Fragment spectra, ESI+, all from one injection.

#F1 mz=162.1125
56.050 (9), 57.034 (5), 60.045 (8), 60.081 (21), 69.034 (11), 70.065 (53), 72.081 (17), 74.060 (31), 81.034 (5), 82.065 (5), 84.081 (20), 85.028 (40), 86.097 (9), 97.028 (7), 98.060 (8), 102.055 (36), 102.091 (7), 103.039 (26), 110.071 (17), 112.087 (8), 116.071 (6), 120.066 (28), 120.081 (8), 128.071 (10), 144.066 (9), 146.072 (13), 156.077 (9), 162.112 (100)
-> Mass differences fit C3H6 to 120.066, C2H6O to 116.071, C3H9N to 103.039, C2H4O2 to 102.091. The ion is C7H16NO3+. A better scan would help confirm this. Elutes at 18 s.

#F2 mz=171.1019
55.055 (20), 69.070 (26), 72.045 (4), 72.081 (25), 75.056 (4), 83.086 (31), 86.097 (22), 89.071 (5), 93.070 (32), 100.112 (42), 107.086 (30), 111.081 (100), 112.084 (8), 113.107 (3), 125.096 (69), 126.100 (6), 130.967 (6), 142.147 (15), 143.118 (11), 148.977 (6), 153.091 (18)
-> Mass differences fit H2O to 153.091, CH2O2 to 125.096, C2H4O2 to 111.081, CH2O2 + H2O to 107.086. By mass alone: 125.096 C8H13O+, 111.081 C7H11O+, 107.086 C8H11+, 93.070 C7H9+, 83.086 C6H11+, 69.070 C5H9+, 55.055 C4H7+. Formula: undetermined. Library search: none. Elutes at 146 s.

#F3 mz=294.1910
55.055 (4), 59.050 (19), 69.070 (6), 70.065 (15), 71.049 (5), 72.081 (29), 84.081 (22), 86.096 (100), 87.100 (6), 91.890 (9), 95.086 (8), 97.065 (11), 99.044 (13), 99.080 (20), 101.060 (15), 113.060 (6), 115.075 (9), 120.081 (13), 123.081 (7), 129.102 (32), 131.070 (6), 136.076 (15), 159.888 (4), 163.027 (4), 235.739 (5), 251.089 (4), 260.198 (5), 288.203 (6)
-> Peaks explained: 101.060 C5H9O2+, 99.080 C6H11O+, 59.050 C3H7O+. Ion formula probably C13H28NO6+. Elutes at 167 s.

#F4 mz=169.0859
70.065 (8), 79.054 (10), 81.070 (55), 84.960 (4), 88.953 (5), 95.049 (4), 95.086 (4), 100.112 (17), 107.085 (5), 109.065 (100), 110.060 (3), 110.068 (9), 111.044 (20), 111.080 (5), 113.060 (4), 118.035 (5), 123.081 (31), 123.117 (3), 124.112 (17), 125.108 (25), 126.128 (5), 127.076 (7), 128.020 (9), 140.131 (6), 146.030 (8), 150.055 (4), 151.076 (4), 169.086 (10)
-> Mass differences fit CH2O2 to 123.081, C2H4O2 to 109.065. Fragment formulas: 127.076 C7H11O2+, 123.081 C8H11O+, 111.044 C6H7O2+, 109.065 C7H9O+, 81.070 C6H9+, 79.054 C6H7+. Ion C9H13O3+, likely [M+H]+ of C9H12O3; structure open. Elutes at 173 s.
Structure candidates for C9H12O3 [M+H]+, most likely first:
3-methyl-2-(3-oxobutyl)-2H-furan-5-one, CC(=O)CCC1OC(=O)C=C1C, p=0.04
3,5-dimethyl-5-(2-oxopropyl)furan-2-one, CC(=O)CC1(C)C=C(C)C(=O)O1, p=0.04
CC(=O)CCC1=C(C)COC1=O (in silico), p=0.04
something else, p=0.88

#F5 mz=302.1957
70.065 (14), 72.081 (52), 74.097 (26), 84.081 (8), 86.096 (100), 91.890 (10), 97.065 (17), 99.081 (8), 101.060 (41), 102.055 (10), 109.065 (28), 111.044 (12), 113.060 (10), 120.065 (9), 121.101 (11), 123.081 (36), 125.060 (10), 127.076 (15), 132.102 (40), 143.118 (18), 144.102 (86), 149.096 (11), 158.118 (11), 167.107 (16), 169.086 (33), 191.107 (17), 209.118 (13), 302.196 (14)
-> Ion formula probably C15H28NO5+. This ion alone may not settle the call. Elutes at 175 s.

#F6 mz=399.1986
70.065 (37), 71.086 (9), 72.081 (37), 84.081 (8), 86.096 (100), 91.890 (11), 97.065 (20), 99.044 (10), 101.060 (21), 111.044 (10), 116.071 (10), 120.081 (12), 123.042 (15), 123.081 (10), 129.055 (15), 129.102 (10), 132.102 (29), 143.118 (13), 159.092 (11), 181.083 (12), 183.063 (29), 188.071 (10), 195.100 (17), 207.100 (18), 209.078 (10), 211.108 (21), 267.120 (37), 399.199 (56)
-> By mass alone: 143.118 C7H15N2O+, 132.102 C6H14NO2+, 129.055 C6H9O3+, 101.060 C5H9O2+, 97.065 C6H9O+, 86.096 C5H12N+, 72.081 C4H10N+, 70.065 C4H8N+. Possible markers: 86.096 (leucine or isoleucine immonium), 70.065 (proline immonium). Formula candidates: C16H27N6O6+, score 0.36. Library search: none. Elutes at 182 s.

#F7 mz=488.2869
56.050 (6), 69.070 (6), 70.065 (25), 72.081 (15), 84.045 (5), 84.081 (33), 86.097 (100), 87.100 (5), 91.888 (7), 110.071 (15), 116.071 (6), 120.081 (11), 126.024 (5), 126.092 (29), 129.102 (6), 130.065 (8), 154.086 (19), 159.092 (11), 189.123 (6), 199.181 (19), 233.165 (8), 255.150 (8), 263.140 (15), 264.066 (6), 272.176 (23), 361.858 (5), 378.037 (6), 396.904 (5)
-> Ion C25H38N5O5+, likely [M+H]+ of C25H37N5O5; structure open. Likely class: Polypeptides. A better scan would help confirm this. Elutes at 187 s.

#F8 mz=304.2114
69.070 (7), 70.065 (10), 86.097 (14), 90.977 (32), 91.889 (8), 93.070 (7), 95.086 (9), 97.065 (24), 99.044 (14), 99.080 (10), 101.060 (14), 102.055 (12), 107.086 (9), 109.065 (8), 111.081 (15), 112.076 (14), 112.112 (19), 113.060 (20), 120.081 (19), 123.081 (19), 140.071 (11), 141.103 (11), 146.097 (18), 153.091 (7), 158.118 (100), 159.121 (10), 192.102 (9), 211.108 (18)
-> By mass alone: 158.118 C8H16NO2+, 146.097 C10H12N+, 120.081 C8H10N+, 113.060 C6H9O2+, 112.112 C7H14N+, 111.081 C7H11O+, 97.065 C6H9O+, 86.097 C5H12N+. Possible markers: 120.081 (phenylalanine immonium). Formula: undetermined. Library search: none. Elutes at 199 s.

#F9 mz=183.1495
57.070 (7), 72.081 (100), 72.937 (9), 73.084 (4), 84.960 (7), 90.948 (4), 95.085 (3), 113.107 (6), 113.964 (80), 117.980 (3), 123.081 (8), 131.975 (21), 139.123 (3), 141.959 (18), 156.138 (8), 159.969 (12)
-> Main product ions: 156.138 C9H18NO+, 123.081 C8H11O+, 113.107 C6H13N2+, 72.081 C4H10N+, 57.070 C4H9+. Ion C10H19N2O+, likely [M+H]+ of C10H18N2O; structure open. Some main peaks are unassigned, so the spectrum may be mixed. Elutes at 200 s.

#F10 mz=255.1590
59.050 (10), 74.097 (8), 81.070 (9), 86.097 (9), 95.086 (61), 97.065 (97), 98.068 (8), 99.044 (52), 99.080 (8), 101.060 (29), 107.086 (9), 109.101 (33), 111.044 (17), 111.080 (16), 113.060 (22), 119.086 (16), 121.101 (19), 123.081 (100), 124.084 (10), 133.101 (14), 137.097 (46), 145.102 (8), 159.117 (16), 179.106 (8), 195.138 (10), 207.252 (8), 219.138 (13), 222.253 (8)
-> Mass differences fit 2 H2O to 219.138, C6H10O4 to 109.101. Assigned ions: 123.081 C8H11O+, 97.065 C6H9O+. Ion C14H23O4+, likely [M+H]+ of C14H22O4; structure open. Elutes at 206 s.

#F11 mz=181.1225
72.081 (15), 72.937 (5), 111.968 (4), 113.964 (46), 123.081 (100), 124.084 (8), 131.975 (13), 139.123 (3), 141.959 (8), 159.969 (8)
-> Ion formula probably C11H17O2+. This ion alone may not settle the call. Elutes at 207 s.

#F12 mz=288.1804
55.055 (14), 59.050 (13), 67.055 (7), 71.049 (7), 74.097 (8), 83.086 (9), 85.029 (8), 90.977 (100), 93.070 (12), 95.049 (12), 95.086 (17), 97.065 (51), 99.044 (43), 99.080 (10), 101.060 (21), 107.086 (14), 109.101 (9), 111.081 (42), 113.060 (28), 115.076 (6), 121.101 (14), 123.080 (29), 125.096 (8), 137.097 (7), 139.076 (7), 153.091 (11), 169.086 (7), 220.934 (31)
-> Ion C14H26NO5+, likely [M+NH4]+ of C14H22O5; structure open. A better scan would help confirm this. Elutes at 211 s.

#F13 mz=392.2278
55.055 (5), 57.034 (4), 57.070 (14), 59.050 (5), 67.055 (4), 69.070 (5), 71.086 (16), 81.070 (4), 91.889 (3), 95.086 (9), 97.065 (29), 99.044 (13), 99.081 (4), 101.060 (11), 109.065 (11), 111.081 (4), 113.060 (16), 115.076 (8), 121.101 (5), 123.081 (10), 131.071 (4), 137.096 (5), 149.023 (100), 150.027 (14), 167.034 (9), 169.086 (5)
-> Fragments: 149.023 C8H5O3+, 113.060 C6H9O2+, 99.044 C5H7O2+, 97.065 C6H9O+, 71.086 C5H11+, 57.070 C4H9+. Ion formula probably C18H34NO8+. Elutes at 213 s.

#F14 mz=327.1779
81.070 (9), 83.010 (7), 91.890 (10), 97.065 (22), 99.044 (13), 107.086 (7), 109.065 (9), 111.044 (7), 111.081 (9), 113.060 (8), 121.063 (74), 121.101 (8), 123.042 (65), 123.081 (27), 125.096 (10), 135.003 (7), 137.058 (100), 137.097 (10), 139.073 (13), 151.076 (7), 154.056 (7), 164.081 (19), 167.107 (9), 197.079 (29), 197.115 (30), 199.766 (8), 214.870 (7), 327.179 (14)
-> By mass alone: 137.097 C9H13O+, 125.096 C8H13O+, 123.081 C8H11O+, 111.081 C7H11O+, 109.065 C7H9O+, 99.044 C5H7O2+, 97.065 C6H9O+, 81.070 C6H9+. Formula candidates: C15H28NaO6+, score 0.14. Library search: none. Elutes at 226 s.

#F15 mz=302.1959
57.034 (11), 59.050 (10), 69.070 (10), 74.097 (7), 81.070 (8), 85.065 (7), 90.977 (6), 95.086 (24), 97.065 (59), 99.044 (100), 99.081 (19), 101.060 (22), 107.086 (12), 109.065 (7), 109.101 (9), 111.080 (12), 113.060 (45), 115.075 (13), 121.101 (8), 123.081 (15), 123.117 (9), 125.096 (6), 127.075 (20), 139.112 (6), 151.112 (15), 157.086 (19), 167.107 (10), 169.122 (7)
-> Assigned ions: 113.060 C6H9O2+, 99.044 C5H7O2+, 97.065 C6H9O+, 95.086 C7H11+. Ion C15H28NO5+, likely [M+NH4]+ of C15H24O5; structure open. Elutes at 233 s.

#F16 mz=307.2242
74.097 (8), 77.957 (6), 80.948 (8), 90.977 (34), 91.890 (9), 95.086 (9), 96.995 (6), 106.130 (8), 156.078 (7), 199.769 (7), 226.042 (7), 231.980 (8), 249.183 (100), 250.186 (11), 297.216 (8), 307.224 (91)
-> By mass alone: 95.086 C7H11+, 74.097 C4H12N+. Formula: undetermined. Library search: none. Elutes at 283 s.

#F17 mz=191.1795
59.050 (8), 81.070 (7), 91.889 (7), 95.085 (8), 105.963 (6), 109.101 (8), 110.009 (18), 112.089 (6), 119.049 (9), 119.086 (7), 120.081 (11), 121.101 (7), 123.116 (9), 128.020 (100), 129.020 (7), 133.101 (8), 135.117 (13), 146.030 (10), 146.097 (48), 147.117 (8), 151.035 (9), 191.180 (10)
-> Mass differences fit C4H8 to 135.117. By mass alone: 147.117 C11H15+, 135.117 C10H15+, 133.101 C10H13+, 121.101 C9H13+, 119.086 C9H11+, 109.101 C8H13+, 95.085 C7H11+, 81.070 C6H9+. Formula: undetermined. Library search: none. Elutes at 291 s.

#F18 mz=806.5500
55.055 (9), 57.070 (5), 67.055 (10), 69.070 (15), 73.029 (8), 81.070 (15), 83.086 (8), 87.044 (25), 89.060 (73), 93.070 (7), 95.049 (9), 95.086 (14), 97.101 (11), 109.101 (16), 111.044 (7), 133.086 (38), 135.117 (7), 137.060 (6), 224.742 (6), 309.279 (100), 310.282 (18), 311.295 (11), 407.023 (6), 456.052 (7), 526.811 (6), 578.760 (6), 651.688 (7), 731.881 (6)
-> By mass alone: 133.086 C6H13O3+, 109.101 C8H13+, 97.101 C7H13+, 95.086 C7H11+, 89.060 C4H9O2+, 87.044 C4H7O2+, 81.070 C6H9+, 69.070 C5H9+. Possible markers: 133.086 (polyethylene glycol unit), 89.060 (polyethylene glycol unit). Formula: undetermined. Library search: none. Elutes at 491 s.

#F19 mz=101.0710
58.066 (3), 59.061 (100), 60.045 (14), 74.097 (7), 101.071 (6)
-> Mass differences fit C2H2O to 59.061. Peaks explained: 60.045 C2H6NO+, 59.061 C2H7N2+. Ion C4H9N2O+, likely [M+H]+ of C4H8N2O; structure open. Elutes at 497 s.
Structure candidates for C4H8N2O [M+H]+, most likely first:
N-(1-aminoethenyl)acetamide, C=C(N)NC(C)=O, p=0.19
N-(methyliminomethyl)acetamide, CN=CNC(C)=O, p=0.07
something else, p=0.74

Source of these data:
Organism: Streptococcus mitis
Mass spectrometer: Q Exactive
Preparation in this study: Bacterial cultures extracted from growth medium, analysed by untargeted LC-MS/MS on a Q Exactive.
Time: 72 h
Strain: G000027165 | Streptococcus mitis bv2 F0392
Treatment: bile acids added
Material: bacterial culture
Data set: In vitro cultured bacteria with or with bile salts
